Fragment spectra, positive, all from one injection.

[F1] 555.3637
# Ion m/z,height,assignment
555.3635,100,precursor
216.1226,45,C10H18NO4+
298.2010,40,C16H28NO4+
84.0806,25,C5H10N+
123.1168,24,C9H15+
140.1432,23,C9H18N+
58.0652,21,C3H8N+
423.3206,16,C24H43N2O4+
166.1588,16,C11H20N+
341.2423,11,C18H33N2O4+
159.0649,11,C7H11O4+
202.1079,5,C9H16NO4+
115.0389,4,C5H7O3+
81.0693,4,C6H9+
299.2040,3,
242.1382,3,C12H20NO4+
298.2765,3,
110.0958,3,C7H12N+
216.1704,2,
217.1277,2,
217.8867,2,
102.0910,2,C5H12NO+
424.3229,2,
217.9285,2,
99.0443,2,C5H7O2+
415.1077,1,
438.9569,1,
85.1207,1,
Interpretation: Ion C29H51N2O8+, likely [M+H]+ of C29H50N2O8; structure open. Estimated probability 0.90.

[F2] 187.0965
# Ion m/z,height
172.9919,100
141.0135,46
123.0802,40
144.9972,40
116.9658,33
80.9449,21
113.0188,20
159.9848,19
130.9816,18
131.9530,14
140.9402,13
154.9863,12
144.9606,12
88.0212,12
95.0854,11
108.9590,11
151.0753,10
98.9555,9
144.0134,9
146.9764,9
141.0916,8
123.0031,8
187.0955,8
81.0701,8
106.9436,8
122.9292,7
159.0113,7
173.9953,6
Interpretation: Best ion formula, uncertain: C9H15O4+. Much of the strong signal is not assigned to this ion.

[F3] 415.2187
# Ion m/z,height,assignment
86.0964,100,C5H12N+
203.1388,18,C9H19N2O3+
308.1602,12,C15H22N3O4+
280.1651,10,C14H22N3O3+
326.1708,6,C15H24N3O5+ (C3H7NO2 lost)
195.0764,5,C9H11N2O3+
140.0706,4,C7H10NO2+
167.0813,4,
185.0925,3,
213.0858,2,
298.1760,2,
90.0553,2,
87.0997,2,
150.0549,1,
74.0599,1,
84.0447,1,
187.1444,1,
397.2094,1,
Interpretation: Ion C18H31N4O7+, likely [M+H]+ of C18H30N4O7; structure open. Likely class: Polypeptides. Estimated probability 0.83.

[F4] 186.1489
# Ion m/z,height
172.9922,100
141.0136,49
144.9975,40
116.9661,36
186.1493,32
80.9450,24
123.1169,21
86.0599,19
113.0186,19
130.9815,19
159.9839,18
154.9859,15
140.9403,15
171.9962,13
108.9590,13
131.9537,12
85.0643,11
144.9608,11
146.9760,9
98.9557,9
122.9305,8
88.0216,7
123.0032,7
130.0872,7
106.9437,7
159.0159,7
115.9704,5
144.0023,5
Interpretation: Best ion formula, uncertain: C10H20NO2+. Much of the strong signal is not assigned to this ion.

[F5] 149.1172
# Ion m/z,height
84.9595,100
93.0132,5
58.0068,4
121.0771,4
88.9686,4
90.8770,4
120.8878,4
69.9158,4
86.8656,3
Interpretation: Ion C7H17O3+, likely [M+H]+ of C7H16O3; structure open. Much of the strong signal is not assigned to this ion.

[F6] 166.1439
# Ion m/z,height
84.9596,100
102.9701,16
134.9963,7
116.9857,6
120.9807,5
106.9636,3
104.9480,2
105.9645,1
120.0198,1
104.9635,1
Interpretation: Ion C7H20NO3+, likely [M+NH4]+ of C7H16O3; structure open. Much of the strong signal is not assigned to this ion.

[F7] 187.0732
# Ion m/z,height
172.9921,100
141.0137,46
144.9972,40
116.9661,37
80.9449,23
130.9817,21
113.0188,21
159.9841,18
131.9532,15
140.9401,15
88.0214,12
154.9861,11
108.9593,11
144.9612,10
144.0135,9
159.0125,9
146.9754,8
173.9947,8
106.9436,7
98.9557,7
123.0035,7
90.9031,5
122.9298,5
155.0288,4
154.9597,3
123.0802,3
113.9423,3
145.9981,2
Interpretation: Best ion formula, uncertain: C7H16KO3+. This ion alone may not settle the call. Much of the strong signal is not assigned to this ion.

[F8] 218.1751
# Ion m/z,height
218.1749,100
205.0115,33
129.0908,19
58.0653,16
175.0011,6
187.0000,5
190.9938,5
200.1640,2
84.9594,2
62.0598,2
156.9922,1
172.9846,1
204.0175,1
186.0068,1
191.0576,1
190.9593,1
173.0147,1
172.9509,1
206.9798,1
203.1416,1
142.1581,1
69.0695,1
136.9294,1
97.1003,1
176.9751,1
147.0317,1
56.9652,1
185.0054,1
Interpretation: Best ion formula, uncertain: C11H24NO3+.
